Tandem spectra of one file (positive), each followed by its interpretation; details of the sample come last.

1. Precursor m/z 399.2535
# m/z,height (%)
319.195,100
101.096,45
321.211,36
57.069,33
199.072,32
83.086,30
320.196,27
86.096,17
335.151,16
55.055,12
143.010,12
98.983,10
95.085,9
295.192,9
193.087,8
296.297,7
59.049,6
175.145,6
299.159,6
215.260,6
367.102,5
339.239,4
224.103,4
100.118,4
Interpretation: No annotation. tR 966 s.

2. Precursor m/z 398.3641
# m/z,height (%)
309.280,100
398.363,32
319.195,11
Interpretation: Best ion formula, uncertain: C24H48NO3+. tR 972 s.
Peaks: 398.363: precursor; 309.280: C20H37O2+ loss of C4H11NO

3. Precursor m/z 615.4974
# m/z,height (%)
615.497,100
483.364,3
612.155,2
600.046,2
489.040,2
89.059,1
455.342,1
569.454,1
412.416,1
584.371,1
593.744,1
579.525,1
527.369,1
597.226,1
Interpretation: Precursor loses C2H6O to 569.454, C8H13NO5 to 412.416. tR 969 s.

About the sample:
Organism or sample type: Mus musculus
Mass spectrometer: 6545 Q-TOF LC/MS
Sample metadata: treatment: ARDS, sham treatment; material: bronchoalveolar lavage fluid; health: ARDS; extract: chloroform-methanol-water (1:3:1); latitude and longitude as deposited: 40.00 N, 83.02 W
Study: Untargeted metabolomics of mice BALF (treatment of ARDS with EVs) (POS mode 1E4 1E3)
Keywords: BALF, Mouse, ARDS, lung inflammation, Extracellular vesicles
